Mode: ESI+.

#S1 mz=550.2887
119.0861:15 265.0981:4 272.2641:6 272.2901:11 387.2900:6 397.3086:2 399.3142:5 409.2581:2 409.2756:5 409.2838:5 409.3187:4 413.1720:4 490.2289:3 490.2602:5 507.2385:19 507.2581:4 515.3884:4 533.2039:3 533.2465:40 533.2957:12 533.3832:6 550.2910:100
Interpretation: Tentative composition C27H46NNaO7P+. A better scan would help confirm this. Retention time: 1.4 min.

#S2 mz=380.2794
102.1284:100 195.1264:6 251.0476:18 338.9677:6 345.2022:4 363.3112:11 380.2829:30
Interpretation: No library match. Ranked ion formulas (unconfirmed): C22H38NO4+ (33% of fragment height). Fragments with one fitting formula: 102.1284 C6H16N+. Retention time: 1.4 min.

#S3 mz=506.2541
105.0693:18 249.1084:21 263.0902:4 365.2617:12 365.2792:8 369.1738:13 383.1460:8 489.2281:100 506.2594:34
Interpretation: Tentative composition C30H36NO6+. Retention time: 1.4 min.

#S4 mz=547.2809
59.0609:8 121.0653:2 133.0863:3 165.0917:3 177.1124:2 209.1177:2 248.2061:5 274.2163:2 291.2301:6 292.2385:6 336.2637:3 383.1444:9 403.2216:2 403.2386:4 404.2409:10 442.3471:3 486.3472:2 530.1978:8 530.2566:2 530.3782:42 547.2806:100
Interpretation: Tentative composition C28H45NaO7P+. Another ion of the same compound would help confirm this. Retention time: 1.4 min.

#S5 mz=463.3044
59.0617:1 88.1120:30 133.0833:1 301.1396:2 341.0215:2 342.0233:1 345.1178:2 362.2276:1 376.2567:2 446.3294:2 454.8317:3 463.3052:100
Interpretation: Tentative composition C25H44NaO6+. Another ion of the same compound would help confirm this. Retention time: 1.5 min.

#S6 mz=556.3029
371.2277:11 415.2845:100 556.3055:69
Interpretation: Tentative composition C28H47NO8P+. Retention time: 1.5 min.

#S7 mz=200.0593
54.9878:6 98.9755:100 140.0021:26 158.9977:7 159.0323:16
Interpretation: Probably not a sample metabolite as such: calcium adduct ion, CaC7H14NO3+. Retention time: 1.5 min.

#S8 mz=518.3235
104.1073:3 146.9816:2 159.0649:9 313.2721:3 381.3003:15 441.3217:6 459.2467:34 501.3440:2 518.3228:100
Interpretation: Probably LPC 16:0, C24H50NO7P, as [M+Na]+. Retention time: 1.5 min.

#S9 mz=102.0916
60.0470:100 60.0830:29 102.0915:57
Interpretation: Tentative composition C5H12NO+. Retention time: 1.6 min.

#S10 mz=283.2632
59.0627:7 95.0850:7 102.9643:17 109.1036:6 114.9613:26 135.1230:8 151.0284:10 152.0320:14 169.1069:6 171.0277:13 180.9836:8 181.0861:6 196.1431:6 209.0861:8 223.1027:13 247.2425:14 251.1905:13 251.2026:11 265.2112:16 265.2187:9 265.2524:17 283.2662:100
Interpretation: Tentative composition C18H35O2+. Retention time: 1.6 min.

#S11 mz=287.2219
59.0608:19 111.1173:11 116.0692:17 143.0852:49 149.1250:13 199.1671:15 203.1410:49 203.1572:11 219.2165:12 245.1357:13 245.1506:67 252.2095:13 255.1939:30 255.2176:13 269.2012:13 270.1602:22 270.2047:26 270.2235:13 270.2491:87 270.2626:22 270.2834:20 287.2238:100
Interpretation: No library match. Formula: undetermined. Fragments with one fitting formula: 111.1173 C8H15+, 59.0608 C2H7N2+. Retention time: 1.6 min.

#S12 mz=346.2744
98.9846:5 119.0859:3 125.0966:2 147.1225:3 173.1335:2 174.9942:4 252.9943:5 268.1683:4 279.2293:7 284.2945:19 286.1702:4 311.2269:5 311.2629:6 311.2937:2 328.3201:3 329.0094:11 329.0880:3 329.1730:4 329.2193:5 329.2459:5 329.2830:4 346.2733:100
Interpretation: Tentative composition C22H36NO2+. Retention time: 1.6 min.

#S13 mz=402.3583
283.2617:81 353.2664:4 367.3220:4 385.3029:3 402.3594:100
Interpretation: Tentative composition C23H48NO4+. A better scan would help confirm this. Retention time: 1.6 min.

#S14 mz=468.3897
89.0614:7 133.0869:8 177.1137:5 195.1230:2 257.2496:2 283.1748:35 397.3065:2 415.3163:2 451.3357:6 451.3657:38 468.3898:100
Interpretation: Tentative composition C24H54NO7+. A better scan would help confirm this. Retention time: 1.6 min.

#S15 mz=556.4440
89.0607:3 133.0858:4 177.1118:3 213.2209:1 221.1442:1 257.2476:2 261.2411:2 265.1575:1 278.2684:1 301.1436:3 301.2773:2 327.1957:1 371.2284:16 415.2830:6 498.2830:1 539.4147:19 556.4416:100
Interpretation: Tentatively Octaethylene glycol monododecyl ether, CCCCCCCCCCCCOCCOCCOCCOCCOCCOCCOCCOCCO or a related isomer (C28H58O9, [M+NH4]+). Retention time: 1.6 min.
Structure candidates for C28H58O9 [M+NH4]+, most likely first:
- Octaethylene glycol monododecyl ether, CCCCCCCCCCCCOCCOCCOCCOCCOCCOCCOCCOCCO, p=65%
- none of these, p=35%

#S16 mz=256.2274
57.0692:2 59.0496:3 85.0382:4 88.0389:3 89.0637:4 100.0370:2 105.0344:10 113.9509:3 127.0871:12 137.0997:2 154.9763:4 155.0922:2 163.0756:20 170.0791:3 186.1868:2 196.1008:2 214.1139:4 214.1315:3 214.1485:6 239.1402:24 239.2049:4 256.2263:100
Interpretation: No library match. Formula: undetermined. Fragments with one fitting formula: 88.0389 C3H6NO2+, 59.0496 C3H7O+, 57.0692 C4H9+. Retention time: 1.7 min.

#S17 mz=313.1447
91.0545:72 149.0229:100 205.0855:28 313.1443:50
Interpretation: Likely Benzyl butyl phthalate, CCCCOC(=O)c1ccccc1C(=O)OCc1ccccc1 or a close isomer (C19H20O4, [M+H]+). Likely class: Benzene and substituted derivatives. Retention time: 1.7 min.
Structure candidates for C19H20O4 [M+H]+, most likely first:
- Benzyl butyl phthalate, CCCCOC(=O)c1ccccc1C(=O)OCc1ccccc1, p=45%
- none of these, p=55%

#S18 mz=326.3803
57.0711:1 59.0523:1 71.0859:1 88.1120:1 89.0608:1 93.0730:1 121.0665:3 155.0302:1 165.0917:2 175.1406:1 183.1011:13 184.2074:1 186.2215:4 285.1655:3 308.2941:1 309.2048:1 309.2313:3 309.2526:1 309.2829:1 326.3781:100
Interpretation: Tentative composition C22H48N+. Retention time: 1.7 min.

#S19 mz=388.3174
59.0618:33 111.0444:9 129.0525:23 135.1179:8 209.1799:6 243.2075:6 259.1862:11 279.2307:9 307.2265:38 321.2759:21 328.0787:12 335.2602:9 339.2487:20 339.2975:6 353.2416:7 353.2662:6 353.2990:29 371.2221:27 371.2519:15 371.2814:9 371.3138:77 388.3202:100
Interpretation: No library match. Formula: undetermined. Fragments with one fitting formula: 111.0444 C6H7O2+. Retention time: 1.7 min.

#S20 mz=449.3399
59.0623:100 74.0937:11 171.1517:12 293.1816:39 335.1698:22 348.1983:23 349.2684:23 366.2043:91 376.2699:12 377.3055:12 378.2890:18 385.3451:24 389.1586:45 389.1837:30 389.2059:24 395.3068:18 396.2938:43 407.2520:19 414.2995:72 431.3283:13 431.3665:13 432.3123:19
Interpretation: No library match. Formula: undetermined. Neutral losses: NH3 to 432.3123, H2O to 431.3283, 3 H2O to 395.3068. Retention time: 1.7 min.

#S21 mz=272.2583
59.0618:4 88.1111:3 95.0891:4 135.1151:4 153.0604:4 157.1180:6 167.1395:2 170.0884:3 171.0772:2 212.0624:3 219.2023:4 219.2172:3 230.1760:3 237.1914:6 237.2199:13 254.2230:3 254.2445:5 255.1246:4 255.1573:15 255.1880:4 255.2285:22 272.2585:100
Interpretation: Tentative composition C16H34NO2+. Retention time: 1.7 min.

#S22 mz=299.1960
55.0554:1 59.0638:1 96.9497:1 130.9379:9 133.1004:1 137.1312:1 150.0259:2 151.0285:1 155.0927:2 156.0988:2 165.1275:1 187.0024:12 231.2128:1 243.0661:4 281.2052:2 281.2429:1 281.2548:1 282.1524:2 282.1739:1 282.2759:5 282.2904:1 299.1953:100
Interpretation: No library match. Formula: undetermined. Fragments with one fitting formula: 165.1275 C11H17O+, 133.1004 C10H13+. Retention time: 1.7 min.

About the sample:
Organism or sample type: Mus musculus
Method: QTOF positive mode
Treatment: adipocyte conditioned medium, BSA
Genotype: RAGE knockout
Material: macrophages
Project: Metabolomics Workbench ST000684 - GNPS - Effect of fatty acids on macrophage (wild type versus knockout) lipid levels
